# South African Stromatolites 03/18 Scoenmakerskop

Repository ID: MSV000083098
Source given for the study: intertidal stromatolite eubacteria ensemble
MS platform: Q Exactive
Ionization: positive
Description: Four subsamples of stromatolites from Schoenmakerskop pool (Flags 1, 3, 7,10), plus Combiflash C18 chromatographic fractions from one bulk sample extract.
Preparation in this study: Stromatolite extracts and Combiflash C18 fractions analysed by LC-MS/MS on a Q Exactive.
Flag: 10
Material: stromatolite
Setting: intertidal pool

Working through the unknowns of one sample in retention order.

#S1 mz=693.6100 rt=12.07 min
Tall (>40%) at m/z 693.6141 [C42H81N2O5+ (precursor)],129.1023 [C6H13N2O+],115.0867 [C5H11N2O+].
Medium (10-40%) at m/z 411.3587 [C24H47N2O3+],393.3496 [C24H45N2O2+],116.0707 [C5H10NO2+],84.0810 [C5H10N+].
Short (<10%) at m/z 662.6304,619.5499,606.5128 [C37H68NO5+ (C5H13N lost)],380.3193 [C26H40N2+•],379.3337 [C23H43N2O2+],377.3185,375.3372 [C24H43N2O+],352.2842 [C21H38NO3+],147.1127 [C6H15N2O2+],97.1015 [C7H13+],95.0856 [C7H11+].
-> Likely formula C42H80N2O5 ([M+H]+, ion C42H81N2O5+). Likely class: Carboxylic acids and derivatives.
Possible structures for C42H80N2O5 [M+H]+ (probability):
  CCCCCCCCC=CCCCCCCCC(=O)OC(CCCCCCCCCC)CCCCCCCC(=O)NC(CCCN)C(=O)O, p=0.16
  CCCCCCCCC=CCCCCCCCC(=O)OC(CCCCCCCCCCCCCCCC)CC(=O)NC(CCCN)C(=O)O (in silico), p=0.06
  CCCCCCCCCCCCCCCC(CC(=O)NC(CCCN)C(=O)O)OC(=O)CCCCCCCCCC1CC1CCCCCC, p=0.05
  none of these, p=0.73

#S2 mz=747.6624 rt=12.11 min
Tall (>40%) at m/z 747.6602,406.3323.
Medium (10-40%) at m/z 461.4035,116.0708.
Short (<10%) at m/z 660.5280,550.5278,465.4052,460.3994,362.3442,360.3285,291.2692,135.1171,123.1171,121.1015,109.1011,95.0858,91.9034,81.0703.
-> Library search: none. No confident formula. Low-mass fragments fit 135.1171 C10H15+, 116.0708 C5H10NO2+, 109.1011 C8H13+, 95.0858 C7H11+, 81.0703 C6H9+.

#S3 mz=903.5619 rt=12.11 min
Tall (>40%) at m/z 903.5593 [C55H75N4O7+ (precursor)],625.2660 [C35H37N4O7+],565.2456 [C33H33N4O5+],538.2574,537.2502 [C32H33N4O4+],503.2444.
Medium (10-40%) at m/z 885.5527 [C55H73N4O6+ (H2O lost)],607.2557 [C35H35N4O6+],581.2724,547.2343 [C33H31N4O4+],523.2345 [C31H31N4O4+],521.2538,493.2597,465.2299 [C29H29N4O2+].
Short (<10%) at m/z 624.2607,606.2495 [C37H36NO7+],477.2689,451.2143 [C28H27N4O2+].
-> Likely formula C55H74N4O7 ([M+H]+, ion C55H75N4O7+). Likely class: Tetrapyrroles and derivatives.
Possible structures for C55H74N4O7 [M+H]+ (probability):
  C=Cc1c(C)c2cc3nc(c4c5nc(cc6[nH]c(cc1[nH]2)c(C)c6CC)C(C)=C5C(=O)OC4(O)C(=O)OC)C(CCC(=O)OCC=C(C)CCCC(C)CCCC(C)CCCC(C)C)C3C, p=0.42
  none of these, p=0.58

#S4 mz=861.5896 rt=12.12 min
Tall (>40%) at m/z 861.5904 [C54H77N4O5+ (precursor)],583.2922 [C34H39N4O5+].
Medium (10-40%) at m/z 582.2839 [C34H38N4O5+•],551.2657 [C33H35N4O4+],536.2406 [C32H32N4O4+•],535.2341 [C32H31N4O4+],517.2236 [C34H31NO4+•],475.2120 [C30H27N4O2+],463.2132 [C29H27N4O2+],449.1966 [C28H25N4O2+].
Short (<10%) at m/z 829.5665 [C53H73N4O4+ (CH4O lost)],568.2688,567.2612 [C33H35N4O5+],552.2732,519.2398 [C32H31N4O3+],509.2537 [C31H33N4O3+],479.2447 [C30H31N4O2+],464.2209.
-> Best ion formula, uncertain: C54H77N4O5+.
Possible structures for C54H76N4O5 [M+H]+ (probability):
  CCc1c(C)c2[nH]c1=Cc1[nH]c3c(c1C)C(=O)C(C(=O)OC)C3=C1NC(=Cc3[nH]c(c(C)c3C)C=2)C(C)C1CCC(=O)OCC=C(C)CCCC(C)CCCC(C)CCCC(C)C, p=0.04
  CCC1c2cc3cc4c([nH]3)c(c3nc(cc5[nH]c(cc(n2)C1C)c(C(C)=O)c5C)C(C)C3CCC(=O)OCC=C(C)CCCC(C)CCCC(C)CCCC(C)C)C(C(=O)OC)C4, p=0.03
  C=Cc1c2[nH]c(c1C)C=C1NC(C3=c4[nH]c(c(C)c4=C(O)C3C(=O)OC)C=c3[nH]c(c(C)c3CC)=C2)C(CCC(=O)OCC=C(C)CCCC(C)CCCC(C)CCCCC)C1C, p=0.03
  none of these, p=0.90

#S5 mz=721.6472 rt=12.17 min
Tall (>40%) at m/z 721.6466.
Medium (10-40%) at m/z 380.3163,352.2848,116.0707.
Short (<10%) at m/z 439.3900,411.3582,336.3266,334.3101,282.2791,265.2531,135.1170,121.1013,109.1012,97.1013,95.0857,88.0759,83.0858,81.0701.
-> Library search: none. Ranked ion formulas (unconfirmed): C44H85N2O5+ (score 0.30, explains 100%). Low-mass fragments fit 116.0707 C5H10NO2+, 97.1013 C7H13+, 95.0857 C7H11+, 83.0858 C6H11+, 81.0701 C6H9+.

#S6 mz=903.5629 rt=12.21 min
Tall (>40%) at m/z 903.5627 [C55H75N4O7+ (precursor)],625.2662 [C35H37N4O7+],565.2448 [C33H33N4O5+],538.2578,537.2500 [C32H33N4O4+],503.2444.
Medium (10-40%) at m/z 885.5522 [C55H73N4O6+ (H2O lost)],607.2556 [C35H35N4O6+],606.2477 [C37H36NO7+],581.2761 [C34H37N4O5+],547.2344 [C33H31N4O4+],521.2551,493.2606,465.2293,451.2134.
Short (<10%) at m/z 523.2334 [C31H31N4O4+],477.2694 [C24H37N4O6+],466.2372 [C31H32NO3+].
-> Likely formula C55H74N4O7 ([M+H]+, ion C55H75N4O7+). Likely class: Tetrapyrroles and derivatives.
Possible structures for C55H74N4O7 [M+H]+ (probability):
  C=Cc1c(C)c2cc3nc(c4c5nc(cc6[nH]c(cc1[nH]2)c(C)c6CC)C(C)=C5C(=O)OC4(O)C(=O)OC)C(CCC(=O)OCC=C(C)CCCC(C)CCCC(C)CCCC(C)C)C3C, p=0.42
  none of these, p=0.58

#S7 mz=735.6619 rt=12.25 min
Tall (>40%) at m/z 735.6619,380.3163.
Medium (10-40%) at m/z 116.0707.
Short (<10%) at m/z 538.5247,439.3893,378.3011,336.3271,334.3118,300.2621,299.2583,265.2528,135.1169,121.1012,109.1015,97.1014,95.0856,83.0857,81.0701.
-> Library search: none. Ranked ion formulas (unconfirmed): C45H87N2O5+ (score 0.42, explains 93%). Low-mass fragments fit 116.0707 C5H10NO2+, 97.1014 C7H13+, 95.0856 C7H11+, 83.0857 C6H11+.

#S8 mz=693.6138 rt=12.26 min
Tall (>40%) at m/z 693.6142 [C42H81N2O5+ (precursor)].
Medium (10-40%) at m/z 411.3582 [C24H47N2O3+],352.2845 [C21H38NO3+],129.1023 [C6H13N2O+],116.0707 [C5H10NO2+],115.0867 [C5H11N2O+],84.0810 [C5H10N+].
Short (<10%) at m/z 397.3434 [C23H45N2O3+],393.3478 [C24H45N2O2+],380.3168 [C23H42NO3+],379.3341 [C23H43N2O2+],375.3350,147.1125 [C6H15N2O2+],121.1015 [C9H13+],109.1013 [C8H13+],97.1013 [C7H13+],95.0856 [C7H11+],83.0857 [C6H11+].
-> Likely formula C42H80N2O5 ([M+H]+, ion C42H81N2O5+). Likely class: Carboxylic acids and derivatives.
Possible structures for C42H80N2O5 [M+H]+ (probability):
  CCCCCCCCC=CCCCCCCCC(=O)OC(CCCCCCCCCC)CCCCCCCC(=O)NC(CCCN)C(=O)O, p=0.14
  CCCCCCCCC=CCCCCCCCC(=O)OC(CCCCCCCCCCCCCCCC)CC(=O)NC(CCCN)C(=O)O (in silico), p=0.07
  CCCCCCCCCCCCCCCC(CC(=O)NC(CCCN)C(=O)O)OC(=O)CCCCCCCCCC1CC1CCCCCC, p=0.05
  none of these, p=0.74

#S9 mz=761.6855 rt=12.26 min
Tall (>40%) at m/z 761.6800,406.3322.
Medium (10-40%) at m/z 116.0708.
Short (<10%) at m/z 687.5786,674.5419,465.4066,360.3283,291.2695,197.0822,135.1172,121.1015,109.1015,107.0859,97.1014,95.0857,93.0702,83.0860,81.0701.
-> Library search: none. No confident formula. Low-mass fragments fit 116.0708 C5H10NO2+, 109.1015 C8H13+, 95.0857 C7H11+, 93.0702 C7H9+, 83.0860 C6H11+, 81.0701 C6H9+.

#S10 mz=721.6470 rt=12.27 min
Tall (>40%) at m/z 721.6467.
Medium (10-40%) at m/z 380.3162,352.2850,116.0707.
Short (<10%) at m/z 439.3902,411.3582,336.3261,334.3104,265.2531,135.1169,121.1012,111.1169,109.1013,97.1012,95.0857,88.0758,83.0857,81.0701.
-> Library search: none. Ranked ion formulas (unconfirmed): C44H85N2O5+ (score 0.28, explains 97%). Low-mass fragments fit 121.1012 C9H13+, 116.0707 C5H10NO2+, 97.1012 C7H13+, 95.0857 C7H11+, 83.0857 C6H11+, 81.0701 C6H9+.

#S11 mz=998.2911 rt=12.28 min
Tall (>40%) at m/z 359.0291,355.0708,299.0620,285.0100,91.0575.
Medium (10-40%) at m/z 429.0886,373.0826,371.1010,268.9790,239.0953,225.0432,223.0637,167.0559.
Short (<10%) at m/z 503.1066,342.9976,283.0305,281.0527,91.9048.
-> Likely siloxane background ion.

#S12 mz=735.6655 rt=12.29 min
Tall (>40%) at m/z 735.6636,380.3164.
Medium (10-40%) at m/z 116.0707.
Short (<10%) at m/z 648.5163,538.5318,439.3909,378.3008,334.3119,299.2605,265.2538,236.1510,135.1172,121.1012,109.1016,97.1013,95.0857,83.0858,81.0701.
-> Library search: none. No confident formula. Low-mass fragments fit 121.1012 C9H13+, 116.0707 C5H10NO2+, 97.1013 C7H13+, 95.0857 C7H11+, 83.0858 C6H11+, 81.0701 C6H9+.

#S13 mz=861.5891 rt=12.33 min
Tall (>40%) at m/z 861.5894 [C54H77N4O5+ (precursor)],583.2922 [C34H39N4O5+].
Medium (10-40%) at m/z 582.2841 [C34H38N4O5+•],551.2656 [C33H35N4O4+],536.2429 [C34H34NO5+],535.2343 [C32H31N4O4+],517.2226,475.2125 [C30H27N4O2+],463.2133 [C29H27N4O2+],449.1971 [C28H25N4O2+].
Short (<10%) at m/z 829.5667 [C53H73N4O4+ (CH4O lost)],568.2696,567.2571,552.2738 [C35H38NO5+],519.2402 [C32H31N4O3+],495.2383 [C30H31N4O3+],479.2444 [C30H31N4O2+],464.2208.
-> Best ion formula, uncertain: C54H77N4O5+.
Possible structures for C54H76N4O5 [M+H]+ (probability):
  CCc1c(C)c2[nH]c1=Cc1[nH]c3c(c1C)C(=O)C(C(=O)OC)C3=C1NC(=Cc3[nH]c(c(C)c3C)C=2)C(C)C1CCC(=O)OCC=C(C)CCCC(C)CCCC(C)CCCC(C)C, p=0.04
  CCC1c2cc3cc4c([nH]3)c(c3nc(cc5[nH]c(cc(n2)C1C)c(C(C)=O)c5C)C(C)C3CCC(=O)OCC=C(C)CCCC(C)CCCC(C)CCCC(C)C)C(C(=O)OC)C4, p=0.03
  C=Cc1c2[nH]c(c1C)C=C1NC(C3=c4[nH]c(c(C)c4=C(O)C3C(=O)OC)C=c3[nH]c(c(C)c3CC)=C2)C(CCC(=O)OCC=C(C)CCCC(C)CCCC(C)CCCCC)C1C, p=0.03
  none of these, p=0.90

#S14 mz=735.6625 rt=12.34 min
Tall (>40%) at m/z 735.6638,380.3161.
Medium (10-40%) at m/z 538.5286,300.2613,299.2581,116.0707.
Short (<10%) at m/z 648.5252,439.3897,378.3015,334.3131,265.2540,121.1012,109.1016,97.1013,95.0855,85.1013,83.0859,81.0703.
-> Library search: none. No confident formula. Low-mass fragments fit 121.1012 C9H13+, 116.0707 C5H10NO2+, 109.1016 C8H13+, 97.1013 C7H13+, 95.0855 C7H11+, 85.1013 C6H13+, 83.0859 C6H11+, 81.0703 C6H9+.

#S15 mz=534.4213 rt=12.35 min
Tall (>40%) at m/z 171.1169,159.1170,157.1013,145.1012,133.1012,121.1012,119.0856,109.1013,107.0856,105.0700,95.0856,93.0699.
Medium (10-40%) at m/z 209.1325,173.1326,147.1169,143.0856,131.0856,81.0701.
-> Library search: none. No confident formula. Low-mass fragments fit 173.1326 C13H17+, 171.1169 C13H15+, 159.1170 C12H15+, 157.1013 C12H13+, 147.1169 C11H15+, 145.1012 C11H13+, 143.0856 C11H11+, 133.1012 C10H13+, 131.0856 C10H11+, 121.1012 C9H13+, 119.0856 C9H11+, 109.1013 C8H13+, 107.0856 C8H11+, 105.0700 C8H9+, 95.0856 C7H11+, 93.0699 C7H9+, 81.0701 C6H9+.

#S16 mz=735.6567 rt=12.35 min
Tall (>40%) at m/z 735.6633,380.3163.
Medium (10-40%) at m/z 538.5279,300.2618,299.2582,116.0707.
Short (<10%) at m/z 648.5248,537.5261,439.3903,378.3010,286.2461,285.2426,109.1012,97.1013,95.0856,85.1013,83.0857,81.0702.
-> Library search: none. No confident formula. Low-mass fragments fit 116.0707 C5H10NO2+, 109.1012 C8H13+, 97.1013 C7H13+, 95.0856 C7H11+, 85.1013 C6H13+, 83.0857 C6H11+, 81.0702 C6H9+.

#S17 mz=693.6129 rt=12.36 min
Tall (>40%) at m/z 693.6149 [C42H81N2O5+ (precursor)],129.1023 [C6H13N2O+].
Medium (10-40%) at m/z 411.3581 [C24H47N2O3+],352.2850 [C21H38NO3+],116.0707 [C5H10NO2+],115.0867 [C5H11N2O+],84.0810 [C5H10N+].
Short (<10%) at m/z 606.5213,397.3428 [C23H45N2O3+],393.3494 [C24H45N2O2+],380.3172 [C23H42NO3+],379.3311 [C23H43N2O2+],375.3371 [C24H43N2O+],147.1128 [C6H15N2O2+],121.1009 [C9H13+],97.1012 [C7H13+],83.0859 [C6H11+],81.0701 [C6H9+].
-> Likely formula C42H80N2O5 ([M+H]+, ion C42H81N2O5+). Likely class: Carboxylic acids and derivatives.
Possible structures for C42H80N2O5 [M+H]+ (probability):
  CCCCCCCCC=CCCCCCCCC(=O)OC(CCCCCCCCCC)CCCCCCCC(=O)NC(CCCN)C(=O)O, p=0.06
  CCCCCCCCCCCCCCCC(CC(=O)NC(CCCN)C(=O)O)OC(=O)CCCCCCCCCC1CC1CCCCCC, p=0.06
  CCCCCCCCCC=CCCCCCCCC(=O)OC(CCCCCCCCC)CCCCCCCC(=O)NC(CCCN)C(=O)O, p=0.04
  none of these, p=0.84

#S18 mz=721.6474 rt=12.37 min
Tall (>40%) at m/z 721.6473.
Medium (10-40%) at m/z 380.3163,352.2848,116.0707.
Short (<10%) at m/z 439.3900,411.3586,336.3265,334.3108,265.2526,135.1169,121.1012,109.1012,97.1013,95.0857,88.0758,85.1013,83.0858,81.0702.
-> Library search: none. Ranked ion formulas (unconfirmed): C44H85N2O5+ (score 0.20, explains 95%). Low-mass fragments fit 116.0707 C5H10NO2+, 97.1013 C7H13+, 95.0857 C7H11+, 83.0858 C6H11+, 81.0702 C6H9+.

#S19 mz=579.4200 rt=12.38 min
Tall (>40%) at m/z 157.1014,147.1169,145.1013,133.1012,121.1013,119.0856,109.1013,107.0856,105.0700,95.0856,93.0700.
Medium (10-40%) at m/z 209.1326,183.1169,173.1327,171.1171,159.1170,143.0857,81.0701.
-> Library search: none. Ranked ion formulas (unconfirmed): C41H55O2+ (score 0.85, explains 100%). If right, neutral C41H54O2, [M+H]+. If C41H55O2+: fragments: 209.1326 C16H17+, 183.1169 C14H15+, 173.1327 C13H17+, 171.1171 C13H15+, 159.1170 C12H15+, 157.1014 C12H13+, 147.1169 C11H15+, 145.1013 C11H13+, 143.0857 C11H11+, 133.1012 C10H13+, 121.1013 C9H13+, 119.0856 C9H11+, 109.1013 C8H13+, 107.0856 C8H11+, 105.0700 C8H9+, 95.0856 C7H11+, 93.0700 C7H9+, 81.0701 C6H9+.

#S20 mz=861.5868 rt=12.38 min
Tall (>40%) at m/z 861.5895 [C54H77N4O5+ (precursor)],583.2918 [C34H39N4O5+].
Medium (10-40%) at m/z 582.2842 [C34H38N4O5+•],551.2656 [C33H35N4O4+],536.2431 [C34H34NO5+],535.2347 [C32H31N4O4+],475.2125 [C30H27N4O2+],463.2130 [C29H27N4O2+],449.1959 [C28H25N4O2+].
Short (<10%) at m/z 829.5580,793.5761,567.2575,552.2734,519.2390 [C32H31N4O3+],517.2246 [C34H31NO4+•],507.2757 [C32H35N4O2+],479.2445 [C30H31N4O2+],464.2186.
-> Best ion formula, uncertain: C54H77N4O5+.
Possible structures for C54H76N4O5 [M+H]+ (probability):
  CCc1c(C)c2[nH]c1=Cc1[nH]c3c(c1C)C(=O)C(C(=O)OC)C3=C1NC(=Cc3[nH]c(c(C)c3C)C=2)C(C)C1CCC(=O)OCC=C(C)CCCC(C)CCCC(C)CCCC(C)C, p=0.04
  CCC1c2cc3cc4c([nH]3)c(c3nc(cc5[nH]c(cc(n2)C1C)c(C(C)=O)c5C)C(C)C3CCC(=O)OCC=C(C)CCCC(C)CCCC(C)CCCC(C)C)C(C(=O)OC)C4, p=0.03
  C=Cc1c2[nH]c(c1C)C=C1NC(C3=c4[nH]c(c(C)c4=C(O)C3C(=O)OC)C=c3[nH]c(c(C)c3CC)=C2)C(CCC(=O)OCC=C(C)CCCC(C)CCCC(C)CCCCC)C1C, p=0.03
  none of these, p=0.90

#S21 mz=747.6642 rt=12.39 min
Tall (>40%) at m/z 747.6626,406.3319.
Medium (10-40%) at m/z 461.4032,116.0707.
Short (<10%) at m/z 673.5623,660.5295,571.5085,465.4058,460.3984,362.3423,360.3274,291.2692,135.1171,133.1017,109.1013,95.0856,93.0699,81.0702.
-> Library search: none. No confident formula. Low-mass fragments fit 116.0707 C5H10NO2+, 109.1013 C8H13+, 95.0856 C7H11+, 81.0702 C6H9+.

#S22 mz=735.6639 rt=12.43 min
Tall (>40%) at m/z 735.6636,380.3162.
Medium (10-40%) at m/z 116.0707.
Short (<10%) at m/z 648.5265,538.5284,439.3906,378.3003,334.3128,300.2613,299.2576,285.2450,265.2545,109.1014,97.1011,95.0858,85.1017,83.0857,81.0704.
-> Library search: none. Ranked ion formulas (unconfirmed): C45H87N2O5+ (score 0.10, explains 77%). Low-mass fragments fit 116.0707 C5H10NO2+, 97.1011 C7H13+, 95.0858 C7H11+, 83.0857 C6H11+, 81.0704 C6H9+.

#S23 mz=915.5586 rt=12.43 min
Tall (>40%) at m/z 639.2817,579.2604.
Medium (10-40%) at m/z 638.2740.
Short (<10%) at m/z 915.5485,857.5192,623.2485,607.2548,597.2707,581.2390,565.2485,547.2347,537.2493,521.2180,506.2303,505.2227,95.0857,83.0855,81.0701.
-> Best ion formula, uncertain: C54H76N4NaO7+. This ion alone may not settle the call.

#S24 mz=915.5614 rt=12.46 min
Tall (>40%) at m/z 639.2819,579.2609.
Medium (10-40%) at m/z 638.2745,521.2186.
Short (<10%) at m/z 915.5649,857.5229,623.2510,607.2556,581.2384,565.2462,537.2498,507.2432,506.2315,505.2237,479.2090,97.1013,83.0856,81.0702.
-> Best ion formula, uncertain: C54H76N4NaO7+. This ion alone may not settle the call.

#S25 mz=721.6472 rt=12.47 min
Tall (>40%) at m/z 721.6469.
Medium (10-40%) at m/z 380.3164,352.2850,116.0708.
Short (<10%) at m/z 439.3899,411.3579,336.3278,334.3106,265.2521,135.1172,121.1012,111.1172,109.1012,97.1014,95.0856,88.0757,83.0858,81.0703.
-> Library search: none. Ranked ion formulas (unconfirmed): C44H85N2O5+ (score 0.31, explains 97%). Low-mass fragments fit 121.1012 C9H13+, 116.0708 C5H10NO2+, 97.1014 C7H13+, 95.0856 C7H11+, 83.0858 C6H11+, 81.0703 C6H9+.
